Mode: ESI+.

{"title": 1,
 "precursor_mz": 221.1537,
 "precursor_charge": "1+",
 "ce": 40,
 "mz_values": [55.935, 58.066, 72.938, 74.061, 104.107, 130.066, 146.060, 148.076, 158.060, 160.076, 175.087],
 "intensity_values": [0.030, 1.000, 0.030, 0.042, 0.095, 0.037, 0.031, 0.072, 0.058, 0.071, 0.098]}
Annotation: Best ion formula, uncertain: C14H21O2+. The call may need more than this one scan. The spectrum may be mixed. tR 135 s.

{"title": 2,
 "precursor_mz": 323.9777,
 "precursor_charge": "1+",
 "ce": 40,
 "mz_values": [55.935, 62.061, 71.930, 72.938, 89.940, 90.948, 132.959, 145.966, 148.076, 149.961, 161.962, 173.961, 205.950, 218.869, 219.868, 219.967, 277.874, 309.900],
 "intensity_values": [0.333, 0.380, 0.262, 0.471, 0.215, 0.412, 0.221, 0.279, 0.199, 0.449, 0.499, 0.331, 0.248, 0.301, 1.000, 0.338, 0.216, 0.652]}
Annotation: Reads as inorganic or metal-containing ion. (p = 0.80). tR 136 s.

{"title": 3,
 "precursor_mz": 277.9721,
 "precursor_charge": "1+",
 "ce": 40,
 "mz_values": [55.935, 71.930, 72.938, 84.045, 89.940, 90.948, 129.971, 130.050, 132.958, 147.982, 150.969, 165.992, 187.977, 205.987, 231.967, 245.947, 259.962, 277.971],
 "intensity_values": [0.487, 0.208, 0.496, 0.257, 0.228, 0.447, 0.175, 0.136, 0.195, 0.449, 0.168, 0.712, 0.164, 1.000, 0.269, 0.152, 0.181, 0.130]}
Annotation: Reads as inorganic or metal-containing ion. (p = 0.80). tR 136 s.

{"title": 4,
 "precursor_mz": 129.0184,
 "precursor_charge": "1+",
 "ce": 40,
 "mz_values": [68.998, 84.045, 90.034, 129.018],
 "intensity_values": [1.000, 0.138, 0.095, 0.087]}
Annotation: Best ion formula, uncertain: C5H5O4+. (p = 0.81). tR 136 s.
Fragment ions: 68.998 C3HO2+; 129.018 C5H5O4+ precursor

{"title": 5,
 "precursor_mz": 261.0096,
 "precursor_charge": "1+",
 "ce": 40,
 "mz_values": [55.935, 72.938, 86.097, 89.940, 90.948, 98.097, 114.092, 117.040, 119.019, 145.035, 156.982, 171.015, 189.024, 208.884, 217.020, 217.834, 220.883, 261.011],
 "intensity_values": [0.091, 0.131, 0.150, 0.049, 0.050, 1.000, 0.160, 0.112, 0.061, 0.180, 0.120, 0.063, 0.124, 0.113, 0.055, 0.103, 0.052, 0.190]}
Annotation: No annotation. The spectrum may be mixed. tR 137 s.

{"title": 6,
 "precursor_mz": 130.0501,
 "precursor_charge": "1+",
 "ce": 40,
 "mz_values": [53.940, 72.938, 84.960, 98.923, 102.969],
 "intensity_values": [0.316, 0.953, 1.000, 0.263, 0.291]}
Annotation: Ion formula C5H8NO3+; adduct and structure open. A better scan would help confirm this. Much of the strong signal is not assigned to this ion. tR 137 s.

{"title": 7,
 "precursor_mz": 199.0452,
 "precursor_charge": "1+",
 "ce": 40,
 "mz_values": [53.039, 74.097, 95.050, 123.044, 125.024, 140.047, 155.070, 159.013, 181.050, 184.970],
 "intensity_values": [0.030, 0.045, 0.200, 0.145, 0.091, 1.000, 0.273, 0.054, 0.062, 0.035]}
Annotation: Unassigned. The spectrum may be mixed. tR 138 s.

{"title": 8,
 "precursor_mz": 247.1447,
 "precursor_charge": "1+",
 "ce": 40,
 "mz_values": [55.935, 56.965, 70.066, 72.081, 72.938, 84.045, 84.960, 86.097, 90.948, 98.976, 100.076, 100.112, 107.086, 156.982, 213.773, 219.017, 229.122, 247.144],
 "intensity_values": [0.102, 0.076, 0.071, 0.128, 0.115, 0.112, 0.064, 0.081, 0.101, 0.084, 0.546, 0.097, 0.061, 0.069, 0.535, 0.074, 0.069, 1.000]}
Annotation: Fragments with one fitting formula: 107.086 C8H11+, 100.112 C6H14N+, 100.076 C5H10NO+, 86.097 C5H12N+, 84.045 C4H6NO+, 72.081 C4H10N+, 70.066 C4H8N+. Often a marker: 84.045 (glutamate or glutamine fragment); isomers are possible. The spectrum may be mixed. tR 138 s.

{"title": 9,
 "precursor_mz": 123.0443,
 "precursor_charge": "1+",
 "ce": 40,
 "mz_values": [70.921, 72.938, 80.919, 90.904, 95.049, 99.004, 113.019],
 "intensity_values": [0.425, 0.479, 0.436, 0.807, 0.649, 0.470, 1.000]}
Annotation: Ion formula C7H7O2+; adduct and structure open. May be an in-source fragment. Much of the strong signal is not assigned to this ion. tR 139 s.

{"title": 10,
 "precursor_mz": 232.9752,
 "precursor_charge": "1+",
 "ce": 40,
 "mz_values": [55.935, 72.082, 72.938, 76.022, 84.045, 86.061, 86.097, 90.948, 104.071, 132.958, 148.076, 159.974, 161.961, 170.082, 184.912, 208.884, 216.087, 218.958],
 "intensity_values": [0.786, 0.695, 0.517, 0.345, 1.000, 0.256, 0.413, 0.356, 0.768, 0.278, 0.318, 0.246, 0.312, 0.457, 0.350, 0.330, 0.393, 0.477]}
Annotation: No confident match or formula. The spectrum may be mixed. tR 141 s.

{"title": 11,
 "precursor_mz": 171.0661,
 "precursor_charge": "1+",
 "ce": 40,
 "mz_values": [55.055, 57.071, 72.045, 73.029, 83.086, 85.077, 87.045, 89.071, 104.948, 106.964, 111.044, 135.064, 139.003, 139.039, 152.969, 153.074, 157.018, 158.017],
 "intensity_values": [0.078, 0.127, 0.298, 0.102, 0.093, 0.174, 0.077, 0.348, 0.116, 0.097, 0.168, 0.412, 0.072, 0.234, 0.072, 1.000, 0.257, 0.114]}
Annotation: Fragments with one fitting formula: 111.044 C6H7O2+, 89.071 C3H9N2O+, 87.045 C4H7O2+, 83.086 C6H11+, 73.029 C3H5O2+, 57.071 C4H9+, 55.055 C4H7+. The spectrum may be mixed. tR 142 s.

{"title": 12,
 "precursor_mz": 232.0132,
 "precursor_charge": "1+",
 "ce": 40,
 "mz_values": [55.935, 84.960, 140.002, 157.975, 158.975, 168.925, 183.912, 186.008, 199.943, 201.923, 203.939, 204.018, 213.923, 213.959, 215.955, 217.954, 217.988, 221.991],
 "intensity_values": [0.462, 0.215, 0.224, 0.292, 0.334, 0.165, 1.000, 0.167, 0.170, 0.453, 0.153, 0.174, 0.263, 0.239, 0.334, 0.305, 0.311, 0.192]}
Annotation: Reads as inorganic or metal-containing ion. (p = 0.80) The spectrum may be mixed. tR 142 s.

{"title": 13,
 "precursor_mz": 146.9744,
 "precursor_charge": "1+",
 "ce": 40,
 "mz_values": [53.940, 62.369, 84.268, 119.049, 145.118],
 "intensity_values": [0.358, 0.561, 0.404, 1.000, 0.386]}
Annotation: Reads as inorganic or metal-containing ion. A better scan would help confirm this. (p = 0.78) The spectrum may be mixed. tR 143 s.

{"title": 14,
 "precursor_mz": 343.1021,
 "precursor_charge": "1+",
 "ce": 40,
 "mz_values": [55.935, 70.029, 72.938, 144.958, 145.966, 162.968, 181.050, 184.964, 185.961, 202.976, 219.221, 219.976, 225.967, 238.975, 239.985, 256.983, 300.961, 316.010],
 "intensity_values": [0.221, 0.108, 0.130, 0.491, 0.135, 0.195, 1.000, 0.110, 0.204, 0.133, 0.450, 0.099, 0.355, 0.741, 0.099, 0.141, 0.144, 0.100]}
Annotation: Best ion formula, uncertain: C15H19O9+. Much of the strong signal is not assigned to this ion. tR 144 s.

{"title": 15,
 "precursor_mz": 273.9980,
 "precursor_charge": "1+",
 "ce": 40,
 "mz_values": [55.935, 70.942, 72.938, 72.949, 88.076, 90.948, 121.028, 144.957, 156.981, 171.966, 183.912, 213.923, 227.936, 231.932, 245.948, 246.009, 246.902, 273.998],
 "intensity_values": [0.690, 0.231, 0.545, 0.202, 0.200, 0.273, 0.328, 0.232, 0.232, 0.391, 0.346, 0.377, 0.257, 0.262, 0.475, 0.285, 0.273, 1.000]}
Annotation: Reads as inorganic or metal-containing ion. (p = 0.65) The spectrum may be mixed. tR 144 s.

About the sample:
Source: Triticum aestivum
Instrument: Thermo Q Exactive HF-X Orbitrap
Strain: Zhengmai 7698
Material: grain
Method: positive polarity, C18
Extract: 80% methanol
Sample: sample source: wheat grains; cultivar: ZM7698
Title: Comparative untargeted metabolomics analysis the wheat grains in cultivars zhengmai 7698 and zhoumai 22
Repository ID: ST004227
